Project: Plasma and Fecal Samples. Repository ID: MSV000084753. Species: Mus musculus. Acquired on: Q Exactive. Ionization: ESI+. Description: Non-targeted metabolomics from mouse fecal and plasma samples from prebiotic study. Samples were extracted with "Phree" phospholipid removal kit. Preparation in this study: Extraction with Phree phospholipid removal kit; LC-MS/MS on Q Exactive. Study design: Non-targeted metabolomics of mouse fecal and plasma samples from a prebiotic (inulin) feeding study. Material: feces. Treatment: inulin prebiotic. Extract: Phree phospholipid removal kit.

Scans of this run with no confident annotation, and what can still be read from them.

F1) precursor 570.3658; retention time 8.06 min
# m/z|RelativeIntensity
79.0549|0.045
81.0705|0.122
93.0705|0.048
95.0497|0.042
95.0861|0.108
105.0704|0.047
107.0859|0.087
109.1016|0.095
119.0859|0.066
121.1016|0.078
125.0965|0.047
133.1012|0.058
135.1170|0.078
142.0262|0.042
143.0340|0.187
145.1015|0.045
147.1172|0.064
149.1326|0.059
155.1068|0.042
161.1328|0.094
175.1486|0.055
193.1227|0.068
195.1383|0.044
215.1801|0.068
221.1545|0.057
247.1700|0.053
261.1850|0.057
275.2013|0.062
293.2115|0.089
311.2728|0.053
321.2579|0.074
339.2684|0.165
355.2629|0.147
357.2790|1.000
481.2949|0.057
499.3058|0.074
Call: Small ions: 161.1328 C12H17+, 149.1326 C11H17+, 147.1172 C11H15+, 135.1170 C10H15+, 133.1012 C10H13+, 121.1016 C9H13+, 119.0859 C9H11+, 109.1016 C8H13+, 107.0859 C8H11+, 95.0861 C7H11+, 81.0705 C6H9+.

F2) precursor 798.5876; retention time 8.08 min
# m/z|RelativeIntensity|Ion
145.1013|0.127|C11H13+
149.1327|0.051|C11H17+
215.1793|0.045|C16H23+
309.2577|0.713|C23H33+
319.2420|0.059|C24H31+
337.2526|0.204|C24H33O+
355.2632|0.665|C24H35O2+
373.2738|0.887|C24H37O3+
391.2844|1.000|C24H39O4+
Call: Likely 12-Ketolithocholic acid, CC(CCC(=O)O)C1CCC2C3CCC4CC(O)CCC4(C)C3CC(=O)C12C or a close isomer (C24H38O4, [2M+NH4]+). Class: Steroids and steroid derivatives. This ion alone may not settle the call.

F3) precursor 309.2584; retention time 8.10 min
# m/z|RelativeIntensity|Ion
79.0549|0.032|C6H7+
81.0705|0.079|C6H9+
83.0861|0.034|C6H11+
91.0548|0.032|C7H7+
93.0705|0.070|C7H9+
95.0861|0.079|C7H11+
99.0810|0.029|
105.0704|0.049|C8H9+
107.0860|0.080|C8H11+
109.1016|0.053|C8H13+
111.0808|0.034|
113.0965|0.030|
119.0858|0.051|C9H11+
121.1015|0.057|C9H13+
131.0857|0.028|C10H11+
133.1014|0.045|C10H13+
135.1169|0.043|C10H15+
145.1013|0.424|C11H13+
147.1170|0.087|C11H15+
149.1327|0.158|C11H17+
151.1118|0.028|
159.1170|0.060|C12H15+
161.1326|0.069|C12H17+
165.1277|0.029|
171.1167|0.024|C13H15+
173.1327|0.024|C13H17+
185.1328|0.022|C14H17+
187.1484|0.023|C14H19+
199.1483|0.085|C15H19+
201.1638|0.089|C15H21+
213.1638|0.069|C16H21+ loss of C7H12
215.1796|0.084|C16H23+ loss of C7H10
227.1797|0.071|C17H23+ loss of C6H10
277.2163|0.123|
291.1958|0.042|
309.2580|1.000|precursor
Call: Ion formula probably C23H33+. May be an in-source fragment.

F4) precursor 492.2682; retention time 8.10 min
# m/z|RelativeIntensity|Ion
86.0971|0.104|C5H12N+
91.0547|0.058|C7H7+
132.1021|0.051|C6H14NO2+
158.1176|0.084|C8H16NO2+
169.1337|0.081|C9H17N2O+
174.0915|0.162|C11H12NO+
215.1392|0.050|C10H19N2O3+
243.1493|0.136|C15H19N2O+
259.1807|0.071|C16H23N2O+
287.1755|0.182|C17H23N2O2+
289.1547|0.153|C16H21N2O3+
315.1703|0.050|C18H23N2O3+
333.1810|1.000|C18H25N2O4+
492.2668|0.085|precursor
Call: Ion formula probably C25H38N3O7+.

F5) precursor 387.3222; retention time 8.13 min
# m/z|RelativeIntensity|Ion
115.0870|1.000|C5H11N2O+
116.0709|0.092|C5H10NO2+
351.3007|0.101|C21H39N2O2+ loss of 2 H2O
369.3114|0.126|C21H41N2O3+ loss of H2O
387.3223|0.073|precursor
Call: [M+H]+ of C21H42N2O4; a weak lead is 3-hydroxyhexadecanoyl ornithine, CCCCCCCCCCCCCC(O)CC(=O)NC(CCCN)C(=O)O or something close to it. Class: Carboxylic acids and derivatives.
Candidates for C21H42N2O4 [M+H]+, with the chance of each: 0.55 3-hydroxyhexadecanoyl ornithine, CCCCCCCCCCCCCC(O)CC(=O)NC(CCCN)C(=O)O | 0.45 other

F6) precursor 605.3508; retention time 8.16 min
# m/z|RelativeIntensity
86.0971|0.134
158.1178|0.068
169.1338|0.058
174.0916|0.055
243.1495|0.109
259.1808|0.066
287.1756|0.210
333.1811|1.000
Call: Small ions: 169.1338 C9H17N2O+, 158.1178 C8H16NO2+, 86.0971 C5H12N+.

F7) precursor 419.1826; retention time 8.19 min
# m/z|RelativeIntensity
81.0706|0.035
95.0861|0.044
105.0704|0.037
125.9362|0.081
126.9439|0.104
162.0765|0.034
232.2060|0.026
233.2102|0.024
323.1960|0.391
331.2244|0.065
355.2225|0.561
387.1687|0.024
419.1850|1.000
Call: Small ions: 105.0704 C8H9+, 95.0861 C7H11+, 81.0706 C6H9+.

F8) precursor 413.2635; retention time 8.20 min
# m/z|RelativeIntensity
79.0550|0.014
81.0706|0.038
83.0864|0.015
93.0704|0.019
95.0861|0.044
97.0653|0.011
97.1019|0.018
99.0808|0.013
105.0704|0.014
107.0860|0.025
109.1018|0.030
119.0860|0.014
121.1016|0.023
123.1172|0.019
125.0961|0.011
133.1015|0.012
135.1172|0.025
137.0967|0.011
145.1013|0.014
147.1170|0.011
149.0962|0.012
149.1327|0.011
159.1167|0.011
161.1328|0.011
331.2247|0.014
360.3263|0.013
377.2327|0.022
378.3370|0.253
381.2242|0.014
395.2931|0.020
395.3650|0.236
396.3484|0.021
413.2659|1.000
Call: Small ions: 145.1013 C11H13+, 135.1172 C10H15+, 123.1172 C9H15+, 121.1016 C9H13+, 119.0860 C9H11+, 109.1018 C8H13+, 107.0860 C8H11+, 105.0704 C8H9+, 97.1019 C7H13+, 95.0861 C7H11+, 93.0704 C7H9+, 83.0864 C6H11+, 81.0706 C6H9+, 79.0550 C6H7+.
